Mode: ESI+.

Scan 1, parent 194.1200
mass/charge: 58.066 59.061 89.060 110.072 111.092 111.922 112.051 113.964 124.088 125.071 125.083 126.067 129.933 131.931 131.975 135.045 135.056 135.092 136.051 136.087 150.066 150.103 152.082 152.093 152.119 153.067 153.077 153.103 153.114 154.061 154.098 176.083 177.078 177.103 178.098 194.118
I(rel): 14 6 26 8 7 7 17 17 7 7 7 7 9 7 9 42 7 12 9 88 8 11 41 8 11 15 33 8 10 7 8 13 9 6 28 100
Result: By mass alone: 89.060 C4H9O2+, 58.066 C3H8N+. Often a marker: 89.060 (polyethylene glycol unit); isomers are possible. tR 5.9 min.

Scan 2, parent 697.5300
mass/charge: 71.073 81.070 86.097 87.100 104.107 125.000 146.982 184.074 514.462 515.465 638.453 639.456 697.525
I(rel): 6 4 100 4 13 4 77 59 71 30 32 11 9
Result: Ion C37H75N2NaO6P+, likely [M+Na]+ of C37H75N2O6P; structure open. Estimated probability 0.88. tR 5.6 min.
Peak assignments: 81.070: C6H9+; 86.097: C5H12N+; 104.107: C5H14NO+; 146.982: C2H5NaO4P+; 638.453: C34H66NNaO6P+ (C3H9N lost); 697.525: C37H75N2NaO6P+ (precursor)

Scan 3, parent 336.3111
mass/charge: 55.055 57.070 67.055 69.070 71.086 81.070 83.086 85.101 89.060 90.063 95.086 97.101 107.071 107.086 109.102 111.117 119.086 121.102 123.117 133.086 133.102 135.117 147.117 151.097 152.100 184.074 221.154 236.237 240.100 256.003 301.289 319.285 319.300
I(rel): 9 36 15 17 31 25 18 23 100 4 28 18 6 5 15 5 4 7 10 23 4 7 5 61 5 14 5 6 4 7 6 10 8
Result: [M+NH4]+ of C18H38O4; probably Triethylene Glycol Monododecyl Ether, CCCCCCCCCCCCOCCOCCOCCO or a near isomer. Estimated probability 0.75. tR 5.5 min.
Structure candidates for C18H38O4 [M+NH4]+, most likely first: 0.75 Triethylene Glycol Monododecyl Ether, CCCCCCCCCCCCOCCOCCOCCO; 0.03 2-[2-[2-(10-methylundecoxy)ethoxy]ethoxy]ethanol, CC(C)CCCCCCCCCOCCOCCOCCO; 0.22 none of these
Peak assignments: 55.055: C4H7+; 57.070: C4H9+; 67.055: C5H7+; 69.070: C5H9+; 71.086: C5H11+; 81.070: C6H9+; 83.086: C6H11+; 85.101: C6H13+; 95.086: C7H11+; 97.101: C7H13+; 107.071: C4H11O3+; 107.086: C8H11+; 109.102: C8H13+; 111.117: C8H15+; 119.086: C9H11+; 121.102: C9H13+; 123.117: C9H15+; 133.102: C10H13+; 135.117: C10H15+; 147.117: C11H15+; 151.097: C6H15O4+; 236.237: C16H30N+; 319.285: C18H39O4+ (NH3 lost)

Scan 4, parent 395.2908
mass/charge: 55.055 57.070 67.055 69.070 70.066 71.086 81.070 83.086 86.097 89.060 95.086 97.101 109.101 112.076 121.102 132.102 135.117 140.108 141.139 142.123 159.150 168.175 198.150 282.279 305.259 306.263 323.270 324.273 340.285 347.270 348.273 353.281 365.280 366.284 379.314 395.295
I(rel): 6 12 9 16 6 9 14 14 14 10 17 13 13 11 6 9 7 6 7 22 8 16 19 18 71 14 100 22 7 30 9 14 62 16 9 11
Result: Neutral losses: CH2O to 365.280, C2H2O to 353.281. Candidate ion formulas, none certain: C22H39N2O4+ (87% of fragment height). Top candidate: [M+H]+ of C22H38N2O4. Under C22H39N2O4+: fragments: 365.280 C21H37N2O3+, 353.281 C20H37N2O3+, 347.270 C21H35N2O2+, 340.285 C20H38NO3+, 323.270 C19H35N2O2+, 305.259 C19H33N2O+, 282.279 C18H36NO+, 198.150 C11H20NO2+, 168.175 C11H22N+, 159.150 C8H19N2O+, 142.123 C8H16NO+, 141.139 C8H17N2+, 140.108 C8H14NO+, 135.117 C10H15+, 132.102 C6H14NO2+, 121.102 C9H13+, 112.076 C6H10NO+, 109.101 C8H13+, 97.101 C7H13+, 95.086 C7H11+, 86.097 C5H12N+, 83.086 C6H11+, 81.070 C6H9+, 71.086 C5H11+, 70.066 C4H8N+, 69.070 C5H9+, 67.055 C5H7+, 57.070 C4H9+, 55.055 C4H7+. tR 5.8 min.

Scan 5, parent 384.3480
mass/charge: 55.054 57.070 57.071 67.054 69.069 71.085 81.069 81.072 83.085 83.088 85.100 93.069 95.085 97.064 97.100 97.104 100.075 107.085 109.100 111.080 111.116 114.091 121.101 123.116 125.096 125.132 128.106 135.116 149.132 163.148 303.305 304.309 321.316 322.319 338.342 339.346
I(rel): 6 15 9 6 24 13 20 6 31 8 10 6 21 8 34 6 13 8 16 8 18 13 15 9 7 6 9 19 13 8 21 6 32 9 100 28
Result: Neutral losses: CH2O2 to 338.342. By mass alone: 163.148 C12H19+, 71.085 C5H11+, 69.069 C5H9+, 67.054 C5H7+, 57.070 C4H9+, 55.054 C4H7+. tR 5.8 min.

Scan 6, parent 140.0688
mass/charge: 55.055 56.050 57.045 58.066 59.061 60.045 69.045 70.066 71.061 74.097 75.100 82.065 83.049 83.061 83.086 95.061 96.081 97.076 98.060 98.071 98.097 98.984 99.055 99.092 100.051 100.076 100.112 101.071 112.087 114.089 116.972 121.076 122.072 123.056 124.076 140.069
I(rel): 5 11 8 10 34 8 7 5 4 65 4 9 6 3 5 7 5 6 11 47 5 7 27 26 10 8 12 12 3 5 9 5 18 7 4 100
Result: By mass alone: 100.076 C5H10NO+, 100.051 C3H6N3O+, 99.055 C4H7N2O+, 98.071 C4H8N3+, 98.060 C5H8NO+, 96.081 C6H10N+, 95.061 C5H7N2+, 71.061 C3H7N2+, 70.066 C4H8N+, 69.045 C3H5N2+, 60.045 C2H6NO+, 59.061 C2H7N2+, 58.066 C3H8N+, 56.050 C3H6N+, 55.055 C4H7+. tR 5.6 min.

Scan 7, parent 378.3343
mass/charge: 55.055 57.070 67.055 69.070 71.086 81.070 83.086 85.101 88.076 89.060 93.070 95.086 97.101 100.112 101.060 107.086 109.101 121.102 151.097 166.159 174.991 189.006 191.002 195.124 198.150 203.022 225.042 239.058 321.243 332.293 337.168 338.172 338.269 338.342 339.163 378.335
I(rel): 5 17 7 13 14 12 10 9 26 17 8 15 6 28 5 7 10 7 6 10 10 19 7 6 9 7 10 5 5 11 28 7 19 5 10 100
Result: Ion C22H45NNaO2+, likely [M+Na]+ of C22H45NO2; structure open. Likely class: Fatty Acyls. This ion alone may not settle the call. Estimated probability 0.87. tR 5.7 min.
Peak assignments: 55.055: C4H7+; 57.070: C4H9+; 67.055: C5H7+; 69.070: C5H9+; 71.086: C5H11+; 81.070: C6H9+; 83.086: C6H11+; 85.101: C6H13+; 88.076: C4H10NO+; 93.070: C7H9+; 95.086: C7H11+; 97.101: C7H13+; 100.112: C6H14N+; 101.060: C5H9O2+; 107.086: C8H11+; 109.101: C8H13+; 121.102: C9H13+; 166.159: C11H20N+; 332.293: C20H39NNaO+ (C2H6O lost); 338.342: C22H44NO+ (HNaO lost); 378.335: C22H45NNaO2+ (precursor)

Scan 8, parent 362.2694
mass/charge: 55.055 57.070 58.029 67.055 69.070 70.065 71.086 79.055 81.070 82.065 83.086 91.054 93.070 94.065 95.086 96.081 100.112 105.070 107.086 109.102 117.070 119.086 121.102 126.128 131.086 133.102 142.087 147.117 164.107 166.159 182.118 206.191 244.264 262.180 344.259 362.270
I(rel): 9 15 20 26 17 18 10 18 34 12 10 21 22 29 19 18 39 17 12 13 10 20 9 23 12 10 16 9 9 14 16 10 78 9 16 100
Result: Composition C22H36NO3+; not identified further. Estimated probability 0.98. tR 5.6 min.
Peak assignments: 55.055: C4H7+; 57.070: C4H9+; 58.029: C2H4NO+; 67.055: C5H7+; 69.070: C5H9+; 70.065: C4H8N+; 71.086: C5H11+; 79.055: C6H7+; 81.070: C6H9+; 82.065: C5H8N+; 83.086: C6H11+; 91.054: C7H7+; 93.070: C7H9+; 94.065: C6H8N+; 95.086: C7H11+; 96.081: C6H10N+; 100.112: C6H14N+; 105.070: C8H9+; 107.086: C8H11+; 109.102: C8H13+; 117.070: C9H9+; 119.086: C9H11+; 121.102: C9H13+; 126.128: C8H16N+; 131.086: C10H11+; 133.102: C10H13+; 142.087: C7H12NO2+; 147.117: C11H15+; 164.107: C10H14NO+; 166.159: C11H20N+; 182.118: C10H16NO2+; 206.191: C14H24N+; 262.180: C16H24NO2+; 344.259: C22H34NO2+ (H2O lost); 362.270: C22H36NO3+ (precursor)

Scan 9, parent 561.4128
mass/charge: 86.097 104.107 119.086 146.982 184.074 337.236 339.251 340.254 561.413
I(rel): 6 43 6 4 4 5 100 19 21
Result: Ion C32H58NaO6+, likely [M+Na]+ of C32H58O6; structure open. Estimated probability 0.81. tR 5.7 min.
Peak assignments: 119.086: C9H11+; 337.236: C18H34NaO4+; 339.251: C18H36NaO4+; 561.413: C32H58NaO6+ (precursor)

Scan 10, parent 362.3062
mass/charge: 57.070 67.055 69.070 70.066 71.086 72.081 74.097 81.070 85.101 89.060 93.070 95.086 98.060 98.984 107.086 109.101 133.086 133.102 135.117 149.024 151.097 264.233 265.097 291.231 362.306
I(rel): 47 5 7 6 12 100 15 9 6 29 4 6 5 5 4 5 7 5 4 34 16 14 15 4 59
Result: Best ion formula, uncertain: C23H40NO2+. Estimated probability 0.80. tR 5.8 min.
Peak assignments: 57.070: C4H9+; 67.055: C5H7+; 69.070: C5H9+; 70.066: C4H8N+; 71.086: C5H11+; 72.081: C4H10N+; 74.097: C4H12N+; 81.070: C6H9+; 85.101: C6H13+; 93.070: C7H9+; 95.086: C7H11+; 98.060: C5H8NO+; 107.086: C8H11+; 109.101: C8H13+; 133.102: C10H13+; 135.117: C10H15+; 264.233: C17H30NO+ (C6H10O lost); 362.306: C23H40NO2+ (precursor)

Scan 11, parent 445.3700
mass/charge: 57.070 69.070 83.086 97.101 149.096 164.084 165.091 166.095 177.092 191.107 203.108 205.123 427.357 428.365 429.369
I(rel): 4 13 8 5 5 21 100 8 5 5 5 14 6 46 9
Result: Ion C29H49O3+, likely [M+H]+ of C29H48O3; structure open. Estimated probability 0.88. tR 5.9 min.
Structure candidates for C29H48O3 [M+H]+, most likely first: 0.17 Cc1c(C)c2c(c(C)c1O)CC(=O)C(C)(CCCC(C)CCCC(C)CCCC(C)C)O2; 0.06 Cc1c(C)c2c(c(C)c1O)CCC(C)(CCCC(C)CCCC(C)CCCC1(C)CO1)O2 (in silico); 0.77 none of these
Peak assignments: 57.070: C4H9+; 69.070: C5H9+; 83.086: C6H11+; 97.101: C7H13+; 149.096: C10H13O+; 164.084: C10H12O2+•; 165.091: C10H13O2+; 177.092: C11H13O2+; 191.107: C12H15O2+; 203.108: C13H15O2+; 205.123: C13H17O2+; 427.357: C29H47O2+ (H2O lost); 428.365: C29H48O2+•

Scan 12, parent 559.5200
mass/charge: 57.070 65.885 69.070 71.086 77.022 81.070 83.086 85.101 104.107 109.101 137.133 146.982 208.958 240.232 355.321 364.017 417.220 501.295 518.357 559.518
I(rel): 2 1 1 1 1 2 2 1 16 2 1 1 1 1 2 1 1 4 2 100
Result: Tentatively N-[2-(hexadecanoylamino)ethyl]hexadecanamide, CCCCCCCCCCCCCCCC(=O)NCCNC(=O)CCCCCCCCCCCCCCC or a related isomer (C34H68N2O2, [M+Na]+). Likely class: Fatty Acyls. This ion alone may not settle the call. Estimated probability 0.59. tR 5.9 min.
Peak assignments: 57.070: C4H9+; 69.070: C5H9+; 71.086: C5H11+; 81.070: C6H9+; 83.086: C6H11+; 85.101: C6H13+; 104.107: C5H14NO+; 109.101: C8H13+; 137.133: C10H17+; 240.232: C15H30NO+; 559.518: C34H68N2NaO2+ (precursor)

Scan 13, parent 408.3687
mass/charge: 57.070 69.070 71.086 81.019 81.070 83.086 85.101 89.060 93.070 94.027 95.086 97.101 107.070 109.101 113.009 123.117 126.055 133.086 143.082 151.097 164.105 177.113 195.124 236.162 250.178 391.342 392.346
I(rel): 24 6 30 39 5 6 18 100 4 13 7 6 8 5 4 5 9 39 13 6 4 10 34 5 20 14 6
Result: Ion C22H50NO5+, likely [M+NH4]+ of C22H46O5; structure open. Estimated probability 0.71. tR 5.7 min.
Structure candidates for C22H46O5 [M+NH4]+, most likely first: 0.41 2-[2-[2-(2-tetradecoxyethoxy)ethoxy]ethoxy]ethanol, CCCCCCCCCCCCCCOCCOCCOCCOCCO; 0.59 none of these
Peak assignments: 57.070: C4H9+; 69.070: C5H9+; 71.086: C5H11+; 81.019: CH5O4+; 81.070: C6H9+; 83.086: C6H11+; 85.101: C6H13+; 93.070: C7H9+; 95.086: C7H11+; 97.101: C7H13+; 107.070: C4H11O3+; 109.101: C8H13+; 123.117: C9H15+; 151.097: C6H15O4+; 195.124: C8H19O5+; 391.342: C22H47O5+ (NH3 lost)

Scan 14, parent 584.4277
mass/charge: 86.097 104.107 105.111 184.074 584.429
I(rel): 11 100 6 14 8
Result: By mass alone: 104.107 C5H14NO+, 86.097 C5H12N+. Often a marker: 104.107 (choline); isomers are possible. Candidate ion formulas, none certain: C29H63NO8P+ (86% of fragment height). tR 5.5 min.

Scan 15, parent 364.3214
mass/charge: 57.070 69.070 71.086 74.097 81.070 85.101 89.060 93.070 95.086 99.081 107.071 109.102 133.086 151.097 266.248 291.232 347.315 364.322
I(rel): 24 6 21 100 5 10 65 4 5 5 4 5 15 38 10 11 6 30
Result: Tentatively the lipid FA 19:3;O amide of isobutylamine (C23H41NO2, [M+H]+). Estimated probability 0.53. tR 5.7 min.
Peak assignments: 57.070: C4H9+; 69.070: C5H9+; 71.086: C5H11+; 74.097: C4H12N+; 81.070: C6H9+; 85.101: C6H13+; 93.070: C7H9+; 95.086: C7H11+; 99.081: C6H11O+; 109.102: C8H13+; 266.248: C17H32NO+ (C6H10O lost); 291.232: C19H31O2+ (C4H11N lost); 364.322: C23H42NO2+ (precursor)

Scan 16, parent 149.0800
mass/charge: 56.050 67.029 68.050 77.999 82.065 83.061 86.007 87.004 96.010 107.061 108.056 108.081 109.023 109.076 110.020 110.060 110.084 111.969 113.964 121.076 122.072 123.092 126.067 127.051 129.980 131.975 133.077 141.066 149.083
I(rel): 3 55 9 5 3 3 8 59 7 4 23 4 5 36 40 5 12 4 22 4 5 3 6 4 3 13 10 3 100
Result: By mass alone: 82.065 C5H8N+, 68.050 C4H6N+, 67.029 C3H3N2+. tR 5.8 min.

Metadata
Species: Mus musculus
Instrument: Q Exactive
Study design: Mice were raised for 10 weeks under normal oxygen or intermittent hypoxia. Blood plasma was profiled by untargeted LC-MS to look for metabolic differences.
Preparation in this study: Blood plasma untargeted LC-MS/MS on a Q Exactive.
Material: blood plasma
Time: 10 weeks
Title: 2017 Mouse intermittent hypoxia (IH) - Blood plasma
